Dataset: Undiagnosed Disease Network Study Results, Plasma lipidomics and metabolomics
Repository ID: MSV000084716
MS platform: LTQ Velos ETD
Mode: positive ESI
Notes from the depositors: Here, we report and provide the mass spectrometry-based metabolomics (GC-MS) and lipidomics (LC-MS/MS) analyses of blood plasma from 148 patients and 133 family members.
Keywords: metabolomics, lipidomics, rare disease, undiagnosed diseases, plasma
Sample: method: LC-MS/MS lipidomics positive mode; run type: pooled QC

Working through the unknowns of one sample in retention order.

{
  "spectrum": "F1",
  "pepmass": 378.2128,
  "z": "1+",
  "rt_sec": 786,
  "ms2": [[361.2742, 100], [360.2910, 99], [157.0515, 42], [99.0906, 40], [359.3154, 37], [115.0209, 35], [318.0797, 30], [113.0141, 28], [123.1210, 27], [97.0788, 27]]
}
Best ion formula, uncertain: C17H32NO8+. A better scan would help confirm this. Much of the strong signal is not assigned to this ion.

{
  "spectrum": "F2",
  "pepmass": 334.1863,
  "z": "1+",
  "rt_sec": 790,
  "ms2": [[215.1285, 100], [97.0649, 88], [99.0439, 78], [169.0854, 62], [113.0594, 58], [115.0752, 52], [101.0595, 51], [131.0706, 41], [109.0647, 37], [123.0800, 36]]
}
Best ion formula, uncertain: C15H28NO7+. This spectrum alone may not be enough to confirm it. Estimated probability 0.81.

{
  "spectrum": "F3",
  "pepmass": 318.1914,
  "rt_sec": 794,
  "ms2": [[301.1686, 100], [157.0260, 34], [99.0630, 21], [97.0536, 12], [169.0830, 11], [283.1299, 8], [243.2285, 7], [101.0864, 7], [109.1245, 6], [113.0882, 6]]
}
Best ion formula, uncertain: C15H28NO6+. A better scan would help confirm this.

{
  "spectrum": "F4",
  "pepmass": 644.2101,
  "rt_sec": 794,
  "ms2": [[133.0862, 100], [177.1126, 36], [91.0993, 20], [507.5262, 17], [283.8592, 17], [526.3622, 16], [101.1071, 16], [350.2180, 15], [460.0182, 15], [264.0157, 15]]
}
Fragments with one fitting formula: 133.0862 C6H13O3+, 101.1071 C5H13N2+. Often a marker: 133.0862 (polyethylene glycol unit); isomers are possible.

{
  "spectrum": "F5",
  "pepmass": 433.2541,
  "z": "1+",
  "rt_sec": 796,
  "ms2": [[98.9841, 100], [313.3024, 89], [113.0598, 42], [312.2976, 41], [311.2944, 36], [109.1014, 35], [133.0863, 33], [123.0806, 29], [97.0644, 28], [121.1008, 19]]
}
Fragments with one fitting formula: 133.0863 C6H13O3+, 123.0806 C8H11O+, 121.1008 C9H13+, 113.0598 C6H9O2+, 109.1014 C8H13+. Often a marker: 133.0863 (polyethylene glycol unit); isomers are possible.

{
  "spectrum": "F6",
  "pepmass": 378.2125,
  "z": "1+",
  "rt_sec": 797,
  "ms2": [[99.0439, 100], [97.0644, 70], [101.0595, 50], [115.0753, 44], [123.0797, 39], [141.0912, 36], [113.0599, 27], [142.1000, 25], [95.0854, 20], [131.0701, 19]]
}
Best ion formula, uncertain: C17H32NO8+. A better scan would help confirm this. Estimated probability 0.73.

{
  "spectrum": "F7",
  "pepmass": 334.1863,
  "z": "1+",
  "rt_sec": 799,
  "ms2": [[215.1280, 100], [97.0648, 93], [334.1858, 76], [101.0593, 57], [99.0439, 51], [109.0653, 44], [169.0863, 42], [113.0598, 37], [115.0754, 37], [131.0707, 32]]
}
Best ion formula, uncertain: C15H28NO7+. This spectrum alone may not be enough to confirm it. Estimated probability 0.81.

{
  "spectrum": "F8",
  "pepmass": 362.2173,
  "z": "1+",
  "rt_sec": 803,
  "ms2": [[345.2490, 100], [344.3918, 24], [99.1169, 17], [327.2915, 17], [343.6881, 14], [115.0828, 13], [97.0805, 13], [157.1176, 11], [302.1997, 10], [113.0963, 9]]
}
Composition C17H32NO7+; not identified further. A better scan would help confirm this. Much of the strong signal is not assigned to this ion.

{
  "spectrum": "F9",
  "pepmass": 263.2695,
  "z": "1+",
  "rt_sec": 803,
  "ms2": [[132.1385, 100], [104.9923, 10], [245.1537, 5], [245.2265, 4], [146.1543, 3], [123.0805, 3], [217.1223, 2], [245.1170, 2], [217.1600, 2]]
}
Best ion formula, uncertain: C14H35N2O2+. Estimated probability 0.74.

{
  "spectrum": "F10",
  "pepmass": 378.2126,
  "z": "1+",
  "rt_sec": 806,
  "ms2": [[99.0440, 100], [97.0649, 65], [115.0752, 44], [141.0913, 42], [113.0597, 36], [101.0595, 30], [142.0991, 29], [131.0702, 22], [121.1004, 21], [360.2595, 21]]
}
Best ion formula, uncertain: C17H32NO8+. A better scan would help confirm this. Estimated probability 0.73.

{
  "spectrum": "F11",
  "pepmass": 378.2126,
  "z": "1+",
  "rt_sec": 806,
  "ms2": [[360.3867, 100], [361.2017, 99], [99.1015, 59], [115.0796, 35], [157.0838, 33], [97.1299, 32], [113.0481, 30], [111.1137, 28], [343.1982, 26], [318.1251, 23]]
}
Best ion formula, uncertain: C17H32NO8+. A better scan would help confirm this. Much of the strong signal is not assigned to this ion.

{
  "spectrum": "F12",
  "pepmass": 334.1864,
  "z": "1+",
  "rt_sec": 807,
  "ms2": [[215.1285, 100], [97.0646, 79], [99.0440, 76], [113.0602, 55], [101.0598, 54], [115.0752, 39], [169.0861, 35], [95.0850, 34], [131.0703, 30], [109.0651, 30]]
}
Best ion formula, uncertain: C15H28NO7+. This spectrum alone may not be enough to confirm it. Estimated probability 0.80.

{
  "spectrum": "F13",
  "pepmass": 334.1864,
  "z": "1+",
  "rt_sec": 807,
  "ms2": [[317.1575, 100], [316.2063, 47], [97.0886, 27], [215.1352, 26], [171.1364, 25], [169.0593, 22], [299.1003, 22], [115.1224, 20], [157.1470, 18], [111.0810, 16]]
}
Fragments with one fitting formula: 111.0810 C7H11O+.

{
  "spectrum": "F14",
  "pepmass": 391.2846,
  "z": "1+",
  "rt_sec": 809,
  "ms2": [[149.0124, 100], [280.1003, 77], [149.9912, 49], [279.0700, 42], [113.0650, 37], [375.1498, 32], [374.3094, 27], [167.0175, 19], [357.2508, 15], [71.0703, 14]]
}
Best ion formula, uncertain: C24H39O4+. A better scan would help confirm this. Much of the strong signal is not assigned to this ion.

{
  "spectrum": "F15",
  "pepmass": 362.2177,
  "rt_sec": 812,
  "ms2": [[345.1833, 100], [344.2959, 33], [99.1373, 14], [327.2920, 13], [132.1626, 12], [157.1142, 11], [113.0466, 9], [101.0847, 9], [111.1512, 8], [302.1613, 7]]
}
Composition C17H32NO7+; not identified further. A better scan would help confirm this. Much of the strong signal is not assigned to this ion.

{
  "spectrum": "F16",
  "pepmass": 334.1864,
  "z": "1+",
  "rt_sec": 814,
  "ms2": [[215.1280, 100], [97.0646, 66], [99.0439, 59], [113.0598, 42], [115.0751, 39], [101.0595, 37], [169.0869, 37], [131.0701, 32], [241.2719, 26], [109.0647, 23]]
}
Best ion formula, uncertain: C15H28NO7+. This spectrum alone may not be enough to confirm it. Estimated probability 0.80.

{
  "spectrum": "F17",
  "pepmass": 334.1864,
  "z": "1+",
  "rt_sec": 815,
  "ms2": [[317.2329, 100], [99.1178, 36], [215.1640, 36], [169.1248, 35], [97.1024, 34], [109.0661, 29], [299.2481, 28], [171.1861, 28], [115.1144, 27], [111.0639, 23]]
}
Fragments with one fitting formula: 171.1861 C10H23N2+.

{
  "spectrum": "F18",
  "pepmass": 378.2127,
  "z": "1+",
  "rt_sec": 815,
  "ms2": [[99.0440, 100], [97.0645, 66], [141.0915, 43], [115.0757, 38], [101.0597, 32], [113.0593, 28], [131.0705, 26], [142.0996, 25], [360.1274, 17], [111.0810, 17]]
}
Best ion formula, uncertain: C17H32NO8+. A better scan would help confirm this. Estimated probability 0.74.

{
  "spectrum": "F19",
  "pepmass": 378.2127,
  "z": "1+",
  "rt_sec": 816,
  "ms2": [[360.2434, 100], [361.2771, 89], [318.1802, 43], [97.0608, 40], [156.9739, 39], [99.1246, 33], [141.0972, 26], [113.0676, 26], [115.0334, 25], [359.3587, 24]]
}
Best ion formula, uncertain: C17H32NO8+. A better scan would help confirm this. Much of the strong signal is not assigned to this ion.

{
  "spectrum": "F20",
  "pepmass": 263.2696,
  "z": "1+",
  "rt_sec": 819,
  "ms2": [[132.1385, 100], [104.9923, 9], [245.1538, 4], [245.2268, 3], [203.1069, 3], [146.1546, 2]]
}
Best ion formula, uncertain: C14H35N2O2+. Estimated probability 0.74.

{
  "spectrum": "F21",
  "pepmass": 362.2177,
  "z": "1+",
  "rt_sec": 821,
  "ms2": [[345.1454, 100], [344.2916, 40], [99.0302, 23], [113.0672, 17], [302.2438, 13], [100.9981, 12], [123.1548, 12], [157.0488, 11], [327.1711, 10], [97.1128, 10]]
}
Composition C17H32NO7+; not identified further. A better scan would help confirm this. Much of the strong signal is not assigned to this ion.

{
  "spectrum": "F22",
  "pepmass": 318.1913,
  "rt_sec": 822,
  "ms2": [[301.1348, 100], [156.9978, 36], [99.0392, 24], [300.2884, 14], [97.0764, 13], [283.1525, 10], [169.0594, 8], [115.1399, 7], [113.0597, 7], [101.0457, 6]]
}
Composition C15H28NO6+; not identified further. A better scan would help confirm this. Much of the strong signal is not assigned to this ion.

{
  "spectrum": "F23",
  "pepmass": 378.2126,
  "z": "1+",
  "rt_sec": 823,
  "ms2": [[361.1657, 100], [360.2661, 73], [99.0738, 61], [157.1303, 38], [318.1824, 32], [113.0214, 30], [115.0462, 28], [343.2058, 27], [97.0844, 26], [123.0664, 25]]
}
Best ion formula, uncertain: C17H32NO8+. A better scan would help confirm this. Much of the strong signal is not assigned to this ion.

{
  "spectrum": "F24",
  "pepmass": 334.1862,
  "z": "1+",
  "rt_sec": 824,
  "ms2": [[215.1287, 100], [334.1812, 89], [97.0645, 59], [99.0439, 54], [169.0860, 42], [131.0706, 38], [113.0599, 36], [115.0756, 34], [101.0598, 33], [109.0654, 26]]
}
Likely formula C15H24O7 ([M+NH4]+, ion C15H28NO7+). A better scan would help confirm this. Estimated probability 0.75.

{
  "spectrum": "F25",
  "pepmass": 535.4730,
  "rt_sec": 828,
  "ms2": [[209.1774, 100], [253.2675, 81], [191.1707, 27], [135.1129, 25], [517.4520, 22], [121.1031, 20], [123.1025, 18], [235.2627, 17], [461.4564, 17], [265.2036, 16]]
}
Best ion formula, uncertain: C34H63O4+.

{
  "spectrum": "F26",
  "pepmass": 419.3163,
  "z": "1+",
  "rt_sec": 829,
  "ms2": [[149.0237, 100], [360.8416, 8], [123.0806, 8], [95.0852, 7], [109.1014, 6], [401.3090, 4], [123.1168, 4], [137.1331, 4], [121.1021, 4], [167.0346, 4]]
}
Likely formula C26H42O4 ([M+H]+, ion C26H43O4+). Estimated probability 0.85.
Chance of each structure for C26H42O4 [M+H]+: Diisononyl phthalate, CC(C)CCCCCCOC(=O)c1ccccc1C(=O)OCCCCCCC(C)C 30% | 2-(16-methylheptadecoxycarbonyl)benzoic acid, CC(C)CCCCCCCCCCCCCCCOC(=O)c1ccccc1C(=O)O 5% | Octyl decyl phthalate, CCCCCCCCCCOC(=O)c1ccccc1C(=O)OCCCCCCCC 3% | none of these 62%

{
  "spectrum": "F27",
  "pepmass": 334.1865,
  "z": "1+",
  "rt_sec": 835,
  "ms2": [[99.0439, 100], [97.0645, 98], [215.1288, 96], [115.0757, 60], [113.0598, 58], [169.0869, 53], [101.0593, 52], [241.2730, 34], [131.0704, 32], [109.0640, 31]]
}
Likely formula C15H24O7 ([M+NH4]+, ion C15H28NO7+). A better scan would help confirm this. Estimated probability 0.74.

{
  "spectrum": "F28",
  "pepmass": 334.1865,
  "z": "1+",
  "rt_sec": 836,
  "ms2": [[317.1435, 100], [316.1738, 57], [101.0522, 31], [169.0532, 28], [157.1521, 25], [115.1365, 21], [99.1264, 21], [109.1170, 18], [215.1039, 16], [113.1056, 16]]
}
Best ion formula, uncertain: C15H28NO7+. A better scan would help confirm this. Much of the strong signal is not assigned to this ion.

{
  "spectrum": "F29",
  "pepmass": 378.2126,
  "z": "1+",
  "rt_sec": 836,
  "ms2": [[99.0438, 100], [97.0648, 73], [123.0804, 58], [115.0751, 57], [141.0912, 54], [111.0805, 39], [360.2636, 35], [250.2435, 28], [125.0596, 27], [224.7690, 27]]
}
Formula candidates: C17H32NO8+, score 0.64. Top candidate: [M+NH4]+ of C17H28O8. Fragments with one fitting formula: 141.0912 C8H13O2+, 125.0596 C7H9O2+, 123.0804 C8H11O+, 111.0805 C7H11O+, 97.0648 C6H9O+.

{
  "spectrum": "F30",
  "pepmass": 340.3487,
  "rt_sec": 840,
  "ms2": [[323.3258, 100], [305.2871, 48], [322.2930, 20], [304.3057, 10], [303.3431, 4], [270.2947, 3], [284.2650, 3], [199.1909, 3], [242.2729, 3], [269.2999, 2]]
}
Best ion formula, uncertain: C22H44NO+. The selected precursor is its M+2 isotope peak.

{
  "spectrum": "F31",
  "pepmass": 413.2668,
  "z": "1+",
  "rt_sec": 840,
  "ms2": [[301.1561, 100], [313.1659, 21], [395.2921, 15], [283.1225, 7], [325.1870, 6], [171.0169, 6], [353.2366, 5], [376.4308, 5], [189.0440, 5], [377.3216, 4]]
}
Best ion formula, uncertain: C24H38NaO4+. A better scan would help confirm this.

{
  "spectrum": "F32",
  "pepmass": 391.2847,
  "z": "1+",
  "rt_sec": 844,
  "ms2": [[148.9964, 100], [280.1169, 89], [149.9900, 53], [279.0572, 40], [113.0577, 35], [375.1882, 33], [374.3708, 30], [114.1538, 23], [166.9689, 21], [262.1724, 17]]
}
Best ion formula, uncertain: C24H39O4+. Much of the strong signal is not assigned to this ion.

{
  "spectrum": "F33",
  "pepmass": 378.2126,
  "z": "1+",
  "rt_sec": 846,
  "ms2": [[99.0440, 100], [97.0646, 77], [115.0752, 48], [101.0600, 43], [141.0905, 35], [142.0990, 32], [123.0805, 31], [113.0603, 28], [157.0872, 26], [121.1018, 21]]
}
Best ion formula, uncertain: C17H32NO8+. This spectrum alone may not be enough to confirm it. Estimated probability 0.66.

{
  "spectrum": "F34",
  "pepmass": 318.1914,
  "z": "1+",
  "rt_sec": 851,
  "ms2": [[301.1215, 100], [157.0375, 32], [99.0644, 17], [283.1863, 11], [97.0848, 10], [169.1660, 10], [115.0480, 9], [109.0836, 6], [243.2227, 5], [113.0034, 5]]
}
Composition C15H28NO6+; not identified further. A better scan would help confirm this. Much of the strong signal is not assigned to this ion.
